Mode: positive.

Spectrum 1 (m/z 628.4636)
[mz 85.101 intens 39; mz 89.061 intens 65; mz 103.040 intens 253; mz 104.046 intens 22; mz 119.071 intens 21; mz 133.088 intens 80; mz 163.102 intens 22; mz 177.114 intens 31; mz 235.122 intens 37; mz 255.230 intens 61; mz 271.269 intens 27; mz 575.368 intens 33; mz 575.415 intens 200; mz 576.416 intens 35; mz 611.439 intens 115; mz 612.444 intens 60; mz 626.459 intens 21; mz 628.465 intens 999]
Best ion formula, uncertain: C31H66NO11+. This ion alone may not settle the call. Eluted at 413 s.

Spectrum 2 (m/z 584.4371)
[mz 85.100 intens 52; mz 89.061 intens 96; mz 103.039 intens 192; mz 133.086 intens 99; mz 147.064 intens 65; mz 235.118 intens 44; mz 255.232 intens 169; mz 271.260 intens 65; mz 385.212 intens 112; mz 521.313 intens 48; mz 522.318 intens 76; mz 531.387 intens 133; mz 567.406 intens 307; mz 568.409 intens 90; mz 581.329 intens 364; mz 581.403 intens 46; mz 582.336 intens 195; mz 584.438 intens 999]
Composition C29H62NO10+; not identified further. A better scan would help confirm this. Eluted at 414 s.

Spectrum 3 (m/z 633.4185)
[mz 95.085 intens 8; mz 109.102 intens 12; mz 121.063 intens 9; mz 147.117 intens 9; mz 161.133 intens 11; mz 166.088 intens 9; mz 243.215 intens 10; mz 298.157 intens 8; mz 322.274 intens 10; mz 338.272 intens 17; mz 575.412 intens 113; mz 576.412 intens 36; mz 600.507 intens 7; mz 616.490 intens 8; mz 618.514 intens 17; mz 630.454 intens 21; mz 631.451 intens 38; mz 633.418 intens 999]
Best ion formula, uncertain: C31H62NaO11+. A better scan would help confirm this. Eluted at 414 s.

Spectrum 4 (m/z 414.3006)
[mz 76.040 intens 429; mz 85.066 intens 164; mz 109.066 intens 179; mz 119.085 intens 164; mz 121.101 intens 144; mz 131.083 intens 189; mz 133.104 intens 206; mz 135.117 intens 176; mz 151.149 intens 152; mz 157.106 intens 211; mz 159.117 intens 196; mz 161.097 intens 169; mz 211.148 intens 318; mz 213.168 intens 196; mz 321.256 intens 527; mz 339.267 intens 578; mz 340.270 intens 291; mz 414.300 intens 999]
Composition C26H40NO3+; not identified further. Eluted at 415 s.

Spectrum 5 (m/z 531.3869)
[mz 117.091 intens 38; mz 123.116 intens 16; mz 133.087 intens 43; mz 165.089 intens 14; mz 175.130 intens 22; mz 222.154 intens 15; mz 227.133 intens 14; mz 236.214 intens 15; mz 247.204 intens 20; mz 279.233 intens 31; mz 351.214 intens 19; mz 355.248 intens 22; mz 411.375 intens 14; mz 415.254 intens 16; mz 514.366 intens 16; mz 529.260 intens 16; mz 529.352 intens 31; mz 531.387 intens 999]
Best ion formula, uncertain: C27H56NaO8+. This ion alone may not settle the call. Eluted at 416 s.

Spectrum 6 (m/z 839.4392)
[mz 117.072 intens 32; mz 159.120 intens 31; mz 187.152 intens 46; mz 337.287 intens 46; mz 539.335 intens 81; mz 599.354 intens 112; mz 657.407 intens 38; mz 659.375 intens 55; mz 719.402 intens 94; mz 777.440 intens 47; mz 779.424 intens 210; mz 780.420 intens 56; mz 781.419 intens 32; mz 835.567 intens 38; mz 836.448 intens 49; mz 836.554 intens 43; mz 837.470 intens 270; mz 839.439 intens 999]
No confident formula. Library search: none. Eluted at 416 s.

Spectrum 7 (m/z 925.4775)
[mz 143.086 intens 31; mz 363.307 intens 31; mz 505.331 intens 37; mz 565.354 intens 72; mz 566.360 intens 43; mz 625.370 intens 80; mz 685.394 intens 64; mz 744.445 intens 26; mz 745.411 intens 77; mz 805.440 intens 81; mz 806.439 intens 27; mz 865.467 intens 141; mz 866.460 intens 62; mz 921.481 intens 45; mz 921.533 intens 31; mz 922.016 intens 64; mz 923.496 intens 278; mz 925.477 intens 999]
Best ion formula, uncertain: C45H74NaO18+. A better scan would help confirm this. Eluted at 417 s.

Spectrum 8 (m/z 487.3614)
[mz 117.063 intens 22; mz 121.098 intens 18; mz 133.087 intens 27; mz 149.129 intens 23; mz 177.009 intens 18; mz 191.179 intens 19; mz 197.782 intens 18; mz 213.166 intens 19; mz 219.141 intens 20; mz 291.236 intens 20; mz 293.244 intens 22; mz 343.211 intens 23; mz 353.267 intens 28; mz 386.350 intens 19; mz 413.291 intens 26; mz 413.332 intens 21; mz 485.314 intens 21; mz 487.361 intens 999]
Composition C25H52NaO7+; not identified further. This ion alone may not settle the call. Eluted at 417 s.

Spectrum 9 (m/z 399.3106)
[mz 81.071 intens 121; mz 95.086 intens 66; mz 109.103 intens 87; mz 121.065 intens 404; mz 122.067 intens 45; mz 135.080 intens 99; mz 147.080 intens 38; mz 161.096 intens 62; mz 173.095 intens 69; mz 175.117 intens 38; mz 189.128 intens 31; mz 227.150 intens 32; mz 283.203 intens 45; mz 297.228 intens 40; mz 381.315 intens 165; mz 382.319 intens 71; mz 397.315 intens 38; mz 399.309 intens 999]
Fragments with one fitting formula: 109.103 C8H13+, 95.086 C7H11+, 81.071 C6H9+. No confident formula. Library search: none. Eluted at 418 s.

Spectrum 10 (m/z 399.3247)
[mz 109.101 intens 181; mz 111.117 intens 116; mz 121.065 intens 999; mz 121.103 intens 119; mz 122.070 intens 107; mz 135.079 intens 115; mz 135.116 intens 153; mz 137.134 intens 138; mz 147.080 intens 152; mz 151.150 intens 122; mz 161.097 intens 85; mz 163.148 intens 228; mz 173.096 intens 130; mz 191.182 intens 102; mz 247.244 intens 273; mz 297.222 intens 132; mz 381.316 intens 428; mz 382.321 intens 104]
Best ion formula, uncertain: C27H43O2+. A better scan would help confirm this. Estimated probability 0.79. Eluted at 418 s.
Peak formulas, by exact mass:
  381.316 = C27H41O+ loss of H2O
  297.222 = C21H29O+
  247.244 = C18H31+
  163.148 = C12H19+
  161.097 = C11H13O+
  151.150 = C11H19+
  147.080 = C10H11O+
  137.134 = C10H17+
  121.065 = C8H9O+
  111.117 = C8H15+
Chance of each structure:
  Calcitriol, C=C1C(=CC=C2CCCC3(C)C2CCC3C(C)CCCC(C)(C)O)CC(O)CC1O as [M+H-H2O]+: 0.23
  Tacalcitol, C=C1C(=CC=C2CCCC3(C)C2CCC3C(C)CCC(O)C(C)C)CC(O)CC1O as [M+H-H2O]+: 0.07
  1alpha,25-Dihydroxy-previtamin D3, CC1=C(C=CC2=CCCC3(C)C2CCC3C(C)CCCC(C)(C)O)CC(O)CC1O as [M+H-H2O]+: 0.06
  9,10-seco-5,7,10(19),22-cholestatetraene-1,3-diol, C=C1C(=CC=C2CCCC3(C)C2CCC3C(C)C=CCC(C)C)CC(O)CC1O as [M+H]+: 0.04
  something else: 0.60

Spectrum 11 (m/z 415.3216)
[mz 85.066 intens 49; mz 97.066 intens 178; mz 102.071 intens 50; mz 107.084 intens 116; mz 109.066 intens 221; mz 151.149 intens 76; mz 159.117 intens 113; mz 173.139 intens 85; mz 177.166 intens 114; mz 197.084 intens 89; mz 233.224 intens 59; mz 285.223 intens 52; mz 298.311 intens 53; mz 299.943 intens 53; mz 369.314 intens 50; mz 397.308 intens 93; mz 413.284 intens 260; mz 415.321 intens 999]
Composition C27H43O3+; not identified further. Eluted at 418 s.

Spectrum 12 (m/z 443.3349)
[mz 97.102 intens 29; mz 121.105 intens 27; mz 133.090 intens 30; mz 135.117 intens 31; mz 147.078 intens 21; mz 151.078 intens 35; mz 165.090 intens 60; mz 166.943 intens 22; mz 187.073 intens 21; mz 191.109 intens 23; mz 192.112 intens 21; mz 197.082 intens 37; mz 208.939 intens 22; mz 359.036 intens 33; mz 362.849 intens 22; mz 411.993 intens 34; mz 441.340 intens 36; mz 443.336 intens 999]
Composition C23H48NaO6+; not identified further. This ion alone may not settle the call. Eluted at 418 s.

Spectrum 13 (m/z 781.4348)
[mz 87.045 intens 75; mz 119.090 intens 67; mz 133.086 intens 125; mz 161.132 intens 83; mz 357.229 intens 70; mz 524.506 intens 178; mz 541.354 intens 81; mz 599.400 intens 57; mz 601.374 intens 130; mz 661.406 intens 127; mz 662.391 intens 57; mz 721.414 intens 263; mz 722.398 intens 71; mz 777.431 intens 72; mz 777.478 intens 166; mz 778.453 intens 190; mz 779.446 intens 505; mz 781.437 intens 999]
Best ion formula, uncertain: C39H66NaO14+. Eluted at 419 s.

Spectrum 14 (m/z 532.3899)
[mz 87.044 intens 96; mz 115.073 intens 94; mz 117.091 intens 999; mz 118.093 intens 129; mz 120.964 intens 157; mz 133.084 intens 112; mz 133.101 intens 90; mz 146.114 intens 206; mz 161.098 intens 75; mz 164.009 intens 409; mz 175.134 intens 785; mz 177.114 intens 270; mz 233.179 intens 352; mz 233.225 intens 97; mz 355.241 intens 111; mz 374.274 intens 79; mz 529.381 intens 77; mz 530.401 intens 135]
Fragments with one fitting formula: 133.101 C10H13+, 87.044 C4H7O2+. No confident formula. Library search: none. Eluted at 420 s.

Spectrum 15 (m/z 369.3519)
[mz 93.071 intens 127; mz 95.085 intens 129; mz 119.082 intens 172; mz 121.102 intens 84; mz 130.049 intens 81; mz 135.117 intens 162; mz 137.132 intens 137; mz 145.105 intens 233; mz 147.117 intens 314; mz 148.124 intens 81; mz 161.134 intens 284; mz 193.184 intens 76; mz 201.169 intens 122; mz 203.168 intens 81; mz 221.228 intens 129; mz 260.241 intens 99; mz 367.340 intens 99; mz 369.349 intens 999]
Fragments with one fitting formula: 161.134 C12H17+, 147.117 C11H15+, 135.117 C10H15+, 121.102 C9H13+, 119.082 C4H11N2O2+, 95.085 C7H11+, 93.071 C7H9+. No confident formula. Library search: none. Eluted at 421 s.

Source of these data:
Species: Homo sapiens
Instrument: maXis impact HD
Extract: 90% ethanol-water
Material: stool (fecal swab)
Method: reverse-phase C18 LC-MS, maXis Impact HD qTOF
Study: American Gut Phase 1 - Metabolomics
Accession: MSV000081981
